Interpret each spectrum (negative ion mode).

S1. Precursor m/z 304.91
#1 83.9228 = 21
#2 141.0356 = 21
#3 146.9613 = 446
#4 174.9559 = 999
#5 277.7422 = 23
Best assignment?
Reads as inorganic or metal-containing ion. Elutes at 419 s. Collision energy 30.

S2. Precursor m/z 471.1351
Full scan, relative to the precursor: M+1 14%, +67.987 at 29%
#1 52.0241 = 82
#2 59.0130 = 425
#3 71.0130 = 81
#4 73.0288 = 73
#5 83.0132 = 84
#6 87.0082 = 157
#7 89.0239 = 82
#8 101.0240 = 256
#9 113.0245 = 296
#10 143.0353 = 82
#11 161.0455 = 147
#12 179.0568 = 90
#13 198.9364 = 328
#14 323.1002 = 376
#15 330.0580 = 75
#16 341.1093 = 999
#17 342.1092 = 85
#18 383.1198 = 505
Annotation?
Fragments with one fitting formula: 161.0455 C6H9O5-, 113.0245 C5H5O3-, 101.0240 C4H5O3-, 89.0239 C3H5O3-, 87.0082 C3H3O3-, 83.0132 C4H3O2-. Commonly read as 113.0245 (hexuronic acid or hexose fragment), though other structures fit. Elutes at 425 s. Collision energy 30.

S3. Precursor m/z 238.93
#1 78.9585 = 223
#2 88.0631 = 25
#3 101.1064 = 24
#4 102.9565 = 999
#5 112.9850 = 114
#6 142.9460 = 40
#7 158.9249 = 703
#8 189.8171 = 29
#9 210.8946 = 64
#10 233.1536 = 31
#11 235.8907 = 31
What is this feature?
Reads as inorganic or metal-containing ion. The spectrum may be mixed. Elutes at 421 s. Collision energy 30.

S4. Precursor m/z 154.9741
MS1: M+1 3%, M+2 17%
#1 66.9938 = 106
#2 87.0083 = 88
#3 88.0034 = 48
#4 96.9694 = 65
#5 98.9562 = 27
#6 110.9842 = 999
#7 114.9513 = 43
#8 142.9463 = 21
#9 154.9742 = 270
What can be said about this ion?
Fragments with one fitting formula: 87.0083 C3H3O3-. Elutes at 433 s. Collision energy 30.

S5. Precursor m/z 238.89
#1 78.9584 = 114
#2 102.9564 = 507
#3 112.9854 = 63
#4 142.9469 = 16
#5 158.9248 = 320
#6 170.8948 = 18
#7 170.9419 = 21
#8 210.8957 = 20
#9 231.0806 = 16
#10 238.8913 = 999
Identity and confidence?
Reads as inorganic or metal-containing ion. Elutes at 420 s. Collision energy 30.

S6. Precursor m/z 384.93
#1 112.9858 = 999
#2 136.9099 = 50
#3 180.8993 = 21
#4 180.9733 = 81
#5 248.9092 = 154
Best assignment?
Reads as inorganic or metal-containing ion. Elutes at 428 s. Collision energy 30.

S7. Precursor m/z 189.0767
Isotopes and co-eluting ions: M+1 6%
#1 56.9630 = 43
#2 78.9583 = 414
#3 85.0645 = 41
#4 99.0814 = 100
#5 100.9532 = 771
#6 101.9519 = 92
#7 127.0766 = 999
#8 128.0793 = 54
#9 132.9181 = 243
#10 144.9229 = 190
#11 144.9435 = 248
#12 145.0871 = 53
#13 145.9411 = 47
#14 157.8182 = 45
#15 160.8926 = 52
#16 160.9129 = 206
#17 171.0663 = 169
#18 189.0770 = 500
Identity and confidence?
Fragments with one fitting formula: 171.0663 C8H11O4-, 145.0871 C7H13O3-, 127.0766 C7H11O2-, 99.0814 C6H11O-. Elutes at 425 s. Collision energy 30.

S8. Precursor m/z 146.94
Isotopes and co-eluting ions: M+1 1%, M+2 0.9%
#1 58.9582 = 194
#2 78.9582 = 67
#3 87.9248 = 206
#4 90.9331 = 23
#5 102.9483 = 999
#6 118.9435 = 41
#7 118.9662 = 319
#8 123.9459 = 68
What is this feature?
Reads as inorganic or metal-containing ion. Elutes at 423 s. Collision energy 30.

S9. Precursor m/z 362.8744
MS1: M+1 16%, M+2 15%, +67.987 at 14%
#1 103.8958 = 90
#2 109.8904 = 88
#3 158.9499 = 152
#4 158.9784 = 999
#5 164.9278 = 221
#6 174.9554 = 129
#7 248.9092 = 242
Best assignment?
Reads as inorganic or metal-containing ion. Elutes at 432 s. Collision energy 30.

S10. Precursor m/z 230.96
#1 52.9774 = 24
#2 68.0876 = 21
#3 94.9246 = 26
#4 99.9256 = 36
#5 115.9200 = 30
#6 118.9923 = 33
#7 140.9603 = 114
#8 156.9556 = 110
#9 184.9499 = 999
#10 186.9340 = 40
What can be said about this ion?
Reads as inorganic or metal-containing ion. Elutes at 433 s. Collision energy 30.

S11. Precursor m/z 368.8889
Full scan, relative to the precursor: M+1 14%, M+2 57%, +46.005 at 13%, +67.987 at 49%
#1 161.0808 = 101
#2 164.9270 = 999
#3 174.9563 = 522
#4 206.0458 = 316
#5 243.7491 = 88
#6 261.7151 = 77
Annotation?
Reads as inorganic or metal-containing ion. Elutes at 423 s. Collision energy 30.

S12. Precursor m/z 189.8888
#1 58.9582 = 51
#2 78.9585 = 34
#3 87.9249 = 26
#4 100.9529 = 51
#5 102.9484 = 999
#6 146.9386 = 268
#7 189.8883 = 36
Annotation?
Reads as inorganic or metal-containing ion. Elutes at 422 s. Collision energy 30.

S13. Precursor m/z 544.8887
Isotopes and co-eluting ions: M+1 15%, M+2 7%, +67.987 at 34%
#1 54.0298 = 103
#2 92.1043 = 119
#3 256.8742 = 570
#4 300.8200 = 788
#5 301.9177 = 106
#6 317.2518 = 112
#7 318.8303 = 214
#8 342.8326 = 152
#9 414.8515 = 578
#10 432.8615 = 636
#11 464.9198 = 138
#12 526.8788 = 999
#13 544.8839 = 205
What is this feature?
Reads as inorganic or metal-containing ion. Elutes at 420 s. Collision energy 30.

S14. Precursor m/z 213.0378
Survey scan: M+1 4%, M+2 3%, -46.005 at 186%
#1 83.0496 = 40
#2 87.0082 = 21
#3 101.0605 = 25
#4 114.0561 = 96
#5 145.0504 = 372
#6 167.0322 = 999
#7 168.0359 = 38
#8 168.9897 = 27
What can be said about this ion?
Fragments with one fitting formula: 145.0504 C6H9O4-. Elutes at 429 s. Collision energy 30.

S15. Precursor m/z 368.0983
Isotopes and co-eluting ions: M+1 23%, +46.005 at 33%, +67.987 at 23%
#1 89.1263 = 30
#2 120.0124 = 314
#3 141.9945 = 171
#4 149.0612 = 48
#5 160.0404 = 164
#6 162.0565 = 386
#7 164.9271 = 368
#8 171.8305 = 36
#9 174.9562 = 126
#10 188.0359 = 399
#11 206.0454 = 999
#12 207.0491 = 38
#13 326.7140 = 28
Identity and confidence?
Unknown. Elutes at 428 s. Collision energy 30.

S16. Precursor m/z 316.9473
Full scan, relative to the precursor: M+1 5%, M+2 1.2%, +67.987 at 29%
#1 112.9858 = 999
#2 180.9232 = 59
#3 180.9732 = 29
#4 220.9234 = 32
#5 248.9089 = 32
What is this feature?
Reads as inorganic or metal-containing ion. Elutes at 427 s. Collision energy 30.

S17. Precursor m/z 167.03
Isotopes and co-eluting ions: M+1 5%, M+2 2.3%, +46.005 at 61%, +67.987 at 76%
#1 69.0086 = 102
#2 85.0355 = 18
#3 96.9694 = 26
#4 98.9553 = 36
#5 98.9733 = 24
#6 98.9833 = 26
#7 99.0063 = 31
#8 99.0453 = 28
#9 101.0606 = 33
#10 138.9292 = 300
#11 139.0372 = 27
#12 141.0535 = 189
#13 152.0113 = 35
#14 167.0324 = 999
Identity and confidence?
Unknown. Elutes at 431 s. Collision energy 30.

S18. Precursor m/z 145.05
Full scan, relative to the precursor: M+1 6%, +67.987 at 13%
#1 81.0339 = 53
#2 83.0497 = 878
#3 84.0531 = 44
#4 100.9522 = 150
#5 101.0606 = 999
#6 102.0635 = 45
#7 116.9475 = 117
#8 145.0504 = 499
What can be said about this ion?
Fragments with one fitting formula: 101.0606 C5H9O2-, 83.0497 C5H7O-. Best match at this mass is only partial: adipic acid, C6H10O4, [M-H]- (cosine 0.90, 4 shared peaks). Elutes at 428 s. Collision energy 30.

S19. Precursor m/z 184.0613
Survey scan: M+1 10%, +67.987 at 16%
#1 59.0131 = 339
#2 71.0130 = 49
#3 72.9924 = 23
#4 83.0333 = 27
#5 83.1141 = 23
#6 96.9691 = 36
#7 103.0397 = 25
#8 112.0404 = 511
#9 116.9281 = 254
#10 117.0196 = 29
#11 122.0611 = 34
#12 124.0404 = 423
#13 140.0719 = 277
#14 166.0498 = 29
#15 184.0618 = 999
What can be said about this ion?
Fragments with one fitting formula: 140.0719 C7H10NO2-, 124.0404 C6H6NO2-, 122.0611 C7H8NO-, 117.0196 C4H5O4-, 112.0404 C5H6NO2-. Elutes at 433 s. Collision energy 30.

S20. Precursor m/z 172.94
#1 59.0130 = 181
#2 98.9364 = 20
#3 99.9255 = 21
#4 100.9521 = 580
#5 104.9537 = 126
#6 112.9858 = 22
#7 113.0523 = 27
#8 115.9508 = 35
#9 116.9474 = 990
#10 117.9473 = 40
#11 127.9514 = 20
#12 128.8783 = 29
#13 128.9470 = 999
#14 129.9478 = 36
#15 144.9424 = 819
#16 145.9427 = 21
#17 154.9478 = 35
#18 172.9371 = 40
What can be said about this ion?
Reads as inorganic or metal-containing ion. Elutes at 423 s. Collision energy 30.

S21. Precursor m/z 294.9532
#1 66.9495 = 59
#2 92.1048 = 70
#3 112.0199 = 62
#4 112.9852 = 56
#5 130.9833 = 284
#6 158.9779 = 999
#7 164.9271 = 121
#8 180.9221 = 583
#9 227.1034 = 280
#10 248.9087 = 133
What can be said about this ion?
Reads as inorganic or metal-containing ion. The spectrum may be mixed. Elutes at 432 s. Collision energy 30.

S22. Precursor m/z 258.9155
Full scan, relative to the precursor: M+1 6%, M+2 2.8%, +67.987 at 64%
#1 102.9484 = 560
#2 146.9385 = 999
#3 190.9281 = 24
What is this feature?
Reads as inorganic or metal-containing ion. Elutes at 418 s. Collision energy 30.

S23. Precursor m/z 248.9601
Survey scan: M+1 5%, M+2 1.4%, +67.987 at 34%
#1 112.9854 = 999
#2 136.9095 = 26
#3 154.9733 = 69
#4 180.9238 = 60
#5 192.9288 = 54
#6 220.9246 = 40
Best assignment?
Reads as inorganic or metal-containing ion. Elutes at 421 s. Collision energy 30.

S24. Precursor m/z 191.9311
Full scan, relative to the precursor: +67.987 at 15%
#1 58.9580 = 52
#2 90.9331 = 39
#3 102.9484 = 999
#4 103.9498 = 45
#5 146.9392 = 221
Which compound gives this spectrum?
Reads as inorganic or metal-containing ion. Elutes at 427 s. Collision energy 30.

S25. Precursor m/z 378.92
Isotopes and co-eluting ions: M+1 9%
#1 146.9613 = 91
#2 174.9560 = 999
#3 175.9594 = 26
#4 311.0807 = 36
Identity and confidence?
Reads as inorganic or metal-containing ion. Elutes at 419 s. Collision energy 30.

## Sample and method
Organism: Zea mays
Acquired on: Thermo Q Exactive Orbitrap
Time: 16 days after pollination
Material: Maize kernel
Method: negative mode
Treatment: control temperature (normal day / normal night)
Sample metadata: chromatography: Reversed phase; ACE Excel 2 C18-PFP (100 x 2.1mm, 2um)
Data set: 2014 Biotron Experiment Metabolites
Repository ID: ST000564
